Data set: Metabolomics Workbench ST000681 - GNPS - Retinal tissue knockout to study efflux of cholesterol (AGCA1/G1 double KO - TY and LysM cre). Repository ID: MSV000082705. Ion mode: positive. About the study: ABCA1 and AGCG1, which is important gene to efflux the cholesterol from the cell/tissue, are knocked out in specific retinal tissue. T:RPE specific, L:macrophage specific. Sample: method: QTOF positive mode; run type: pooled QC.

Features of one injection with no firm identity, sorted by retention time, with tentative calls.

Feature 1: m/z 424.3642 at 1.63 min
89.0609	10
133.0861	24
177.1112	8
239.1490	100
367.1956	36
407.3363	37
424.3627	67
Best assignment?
Likely Laureth-5, CCCCCCCCCCCCOCCOCCOCCOCCOCCO or a close isomer (C22H46O6, [M+NH4]+). Estimated probability 0.77.
Assigned peaks: 239.1490 = C10H23O6+; 407.3363 = C22H47O6+ loss of NH3; 424.3627 = C22H50NO6+ (precursor)
Chance of each structure for C22H46O6 [M+NH4]+: Laureth-5, CCCCCCCCCCCCOCCOCCOCCOCCOCCO, p=77%; CCCCCCCCCCC(C)OCCOCCOCCOCCOCCO, p=4%; other, p=19%

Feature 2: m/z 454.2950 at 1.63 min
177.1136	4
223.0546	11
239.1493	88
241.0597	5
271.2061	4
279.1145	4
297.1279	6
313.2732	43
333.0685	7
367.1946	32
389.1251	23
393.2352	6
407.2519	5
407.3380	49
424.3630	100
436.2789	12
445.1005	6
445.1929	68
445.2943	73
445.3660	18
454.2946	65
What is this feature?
Ion formula probably C21H45NO7P+. Much of the strong signal is not assigned to this ion.

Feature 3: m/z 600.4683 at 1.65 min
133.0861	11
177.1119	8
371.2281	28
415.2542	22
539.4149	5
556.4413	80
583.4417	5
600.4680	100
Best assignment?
Ion formula C30H66NO10+; adduct and structure open.

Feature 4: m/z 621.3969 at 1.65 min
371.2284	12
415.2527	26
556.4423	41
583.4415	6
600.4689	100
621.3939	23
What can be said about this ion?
Ion formula C30H62KO10+; adduct and structure open. Another ion of the same compound would help confirm this. Much of the strong signal is not assigned to this ion.

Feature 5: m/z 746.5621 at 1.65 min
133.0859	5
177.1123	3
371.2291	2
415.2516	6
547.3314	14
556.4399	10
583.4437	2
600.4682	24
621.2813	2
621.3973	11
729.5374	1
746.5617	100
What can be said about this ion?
C37H80NO13+; most likely C37H76O13 as [M+NH4]+. No structure assigned.

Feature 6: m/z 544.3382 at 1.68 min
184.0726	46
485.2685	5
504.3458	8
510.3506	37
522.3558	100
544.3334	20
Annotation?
Ion formula C26H52NNaO7P+; adduct and structure open. Much of the strong signal is not assigned to this ion.

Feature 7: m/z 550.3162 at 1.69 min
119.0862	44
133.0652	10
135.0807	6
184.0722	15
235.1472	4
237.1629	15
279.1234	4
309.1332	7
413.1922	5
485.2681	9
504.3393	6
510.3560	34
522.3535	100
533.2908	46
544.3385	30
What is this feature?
Mass differences fit NH3 to 533.2908. Low-mass fragments fit 119.0862 C9H11+.

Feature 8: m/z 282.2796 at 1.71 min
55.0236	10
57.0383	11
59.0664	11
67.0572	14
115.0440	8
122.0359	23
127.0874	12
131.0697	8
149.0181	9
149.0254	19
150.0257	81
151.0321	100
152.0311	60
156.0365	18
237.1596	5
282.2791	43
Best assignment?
Ion formula probably C18H36NO+. Another ion of the same compound would help confirm this. Much of the strong signal is not assigned to this ion.

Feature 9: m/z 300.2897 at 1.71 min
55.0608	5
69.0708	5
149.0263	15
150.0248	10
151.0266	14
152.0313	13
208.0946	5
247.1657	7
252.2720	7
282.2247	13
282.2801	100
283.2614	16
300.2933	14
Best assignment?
C18H38NO2+; most likely C18H37NO2 as [M+H]+. No structure assigned. Estimated probability 0.83.
Assigned peaks: 69.0708 = C5H9+; 282.2801 = C18H36NO+ loss of H2O; 300.2933 = C18H38NO2+ (precursor)

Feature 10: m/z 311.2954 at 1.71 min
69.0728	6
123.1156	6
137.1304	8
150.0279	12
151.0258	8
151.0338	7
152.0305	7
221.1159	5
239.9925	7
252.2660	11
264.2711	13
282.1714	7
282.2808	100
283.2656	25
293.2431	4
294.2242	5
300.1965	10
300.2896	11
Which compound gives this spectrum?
Ion formula probably C20H39O2+. This scan alone may not settle the call. Much of the strong signal is not assigned to this ion.

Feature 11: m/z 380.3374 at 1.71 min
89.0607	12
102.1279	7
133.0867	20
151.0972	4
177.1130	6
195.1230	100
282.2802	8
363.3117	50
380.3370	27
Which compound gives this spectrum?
Likely 3,6,9,12-Tetraoxatetracosan-1-ol, CCCCCCCCCCCCOCCOCCOCCOCCO or a close isomer (C20H42O5, [M+NH4]+). Likely class: Organooxygen compounds. Estimated probability 0.79.
Assigned peaks: 151.0972 = C6H15O4+; 195.1230 = C8H19O5+; 282.2802 = C18H36NO+ loss of C2H10O4; 363.3117 = C20H43O5+ loss of NH3; 380.3370 = C20H46NO5+ (precursor)
Chance of each structure for C20H42O5 [M+NH4]+: 3,6,9,12-Tetraoxatetracosan-1-ol, CCCCCCCCCCCCOCCOCCOCCOCCO, p=79%; 2-[2-[2-[2-(3-methylundecoxy)ethoxy]ethoxy]ethoxy]ethanol, CCCCCCCCC(C)CCOCCOCCOCCOCCO, p=4%; other, p=17%

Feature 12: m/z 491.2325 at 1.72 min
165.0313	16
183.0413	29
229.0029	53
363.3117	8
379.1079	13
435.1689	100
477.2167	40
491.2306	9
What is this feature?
Ion formula probably C23H41O7P2+. Estimated probability 0.59.
Assigned peaks: 165.0313 = C5H10O4P+; 229.0029 = C5H11O6P2+; 379.1079 = C15H25O7P2+; 435.1689 = C19H33O7P2+ loss of C4H8; 477.2167 = C22H39O7P2+ loss of CH2; 491.2306 = C23H41O7P2+ (precursor)

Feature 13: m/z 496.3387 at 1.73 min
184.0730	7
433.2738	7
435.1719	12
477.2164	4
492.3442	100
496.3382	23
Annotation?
Ion formula C24H51NO7P+; adduct and structure open. Much of the strong signal is not assigned to this ion.

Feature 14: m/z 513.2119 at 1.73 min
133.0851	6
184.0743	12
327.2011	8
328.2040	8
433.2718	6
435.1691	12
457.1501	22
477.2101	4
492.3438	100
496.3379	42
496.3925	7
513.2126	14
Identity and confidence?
Mass differences fit C4H8 to 457.1501, C6H6 to 435.1691.

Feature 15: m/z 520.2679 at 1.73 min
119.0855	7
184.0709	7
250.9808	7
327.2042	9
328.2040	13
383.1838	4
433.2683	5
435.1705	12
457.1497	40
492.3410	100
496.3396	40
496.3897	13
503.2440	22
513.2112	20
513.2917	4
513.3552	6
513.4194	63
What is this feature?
Mass differences fit NH3 to 503.2440. Low-mass fragments fit 119.0855 C9H11+.
